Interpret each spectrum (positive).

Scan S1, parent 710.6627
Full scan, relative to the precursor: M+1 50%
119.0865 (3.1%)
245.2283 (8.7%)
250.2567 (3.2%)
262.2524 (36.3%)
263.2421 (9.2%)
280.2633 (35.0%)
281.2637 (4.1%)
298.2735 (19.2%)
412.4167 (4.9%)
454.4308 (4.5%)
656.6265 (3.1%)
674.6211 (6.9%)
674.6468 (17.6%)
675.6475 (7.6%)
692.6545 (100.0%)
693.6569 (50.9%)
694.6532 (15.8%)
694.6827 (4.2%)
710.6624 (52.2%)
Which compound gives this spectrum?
Likely formula C44H87NO5 ([M+H]+, ion C44H88NO5+). RT = 6.2 min Collision energy 20.
Fragment ions: m/z 262.2524 C18H32N+; m/z 280.2633 C18H34NO+; m/z 298.2735 C18H36NO2+; m/z 412.4167 C26H54NO2+; m/z 674.6468 C44H84NO3+ (2 H2O lost); m/z 692.6545 C44H86NO4+ (H2O lost); m/z 710.6624 precursor

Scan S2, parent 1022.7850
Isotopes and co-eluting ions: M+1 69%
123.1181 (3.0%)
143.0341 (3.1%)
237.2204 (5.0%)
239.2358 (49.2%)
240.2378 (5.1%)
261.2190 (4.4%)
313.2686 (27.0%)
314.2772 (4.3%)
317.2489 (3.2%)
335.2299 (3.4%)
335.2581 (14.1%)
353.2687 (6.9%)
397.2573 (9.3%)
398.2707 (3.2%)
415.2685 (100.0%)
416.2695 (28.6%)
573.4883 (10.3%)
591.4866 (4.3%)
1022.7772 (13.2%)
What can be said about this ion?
Tentatively CCC=CCC=CCC=CCCCCCCCC(=O)OCC(COC1OC(C(=O)O)C(O)C(O)C1OC(=O)CCCCCCCCCCCCCCC)OC(=O)CCCCCCCCCCCCCCC or a related isomer (C59H104O12, [M+NH4]+). Likely class: Organooxygen compounds. RT = 6.2 min Collision energy 20.
Fragment ions: m/z 237.2204 C16H29O+; m/z 239.2358 C16H31O+; m/z 335.2581 C21H35O3+; m/z 353.2687 C21H37O4+; m/z 397.2573 C22H37O6+; m/z 415.2685 C22H39O7+; m/z 573.4883 C37H65O4+; m/z 1022.7772 precursor
Structure candidates for C59H104O12 [M+NH4]+, most likely first: CCC=CCC=CCC=CCCCCCCCC(=O)OCC(COC1OC(C(=O)O)C(O)C(O)C1OC(=O)CCCCCCCCCCCCCCC)OC(=O)CCCCCCCCCCCCCCC (0.61); none of these (0.39)

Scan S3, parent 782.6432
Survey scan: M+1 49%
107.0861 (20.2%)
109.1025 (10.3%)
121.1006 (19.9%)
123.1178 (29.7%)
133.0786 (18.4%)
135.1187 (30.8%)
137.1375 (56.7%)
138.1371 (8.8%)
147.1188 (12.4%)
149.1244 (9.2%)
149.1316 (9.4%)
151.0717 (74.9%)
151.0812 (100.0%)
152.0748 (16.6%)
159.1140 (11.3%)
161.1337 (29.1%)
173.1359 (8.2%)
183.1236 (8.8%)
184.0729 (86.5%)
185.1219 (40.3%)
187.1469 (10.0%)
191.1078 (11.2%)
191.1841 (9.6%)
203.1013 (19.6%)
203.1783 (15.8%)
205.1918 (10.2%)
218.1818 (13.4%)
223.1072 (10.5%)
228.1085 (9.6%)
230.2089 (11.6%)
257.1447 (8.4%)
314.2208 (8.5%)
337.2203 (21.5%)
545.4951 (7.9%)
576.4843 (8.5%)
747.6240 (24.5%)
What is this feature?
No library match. No confident formula. Fragments with one fitting formula: 149.1316 C11H17+, 107.0861 C8H11+. RT = 6.2 min Collision energy 20.

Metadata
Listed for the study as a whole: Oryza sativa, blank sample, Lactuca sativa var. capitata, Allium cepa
Acquired on: Waters Xevo G2 Q-Tof
Run details: tissue: leaf, stem; cultivar: Shimasanngo; growth med: soil (promix and vermiculite); organism: Momordica charantia var. pavel
Title: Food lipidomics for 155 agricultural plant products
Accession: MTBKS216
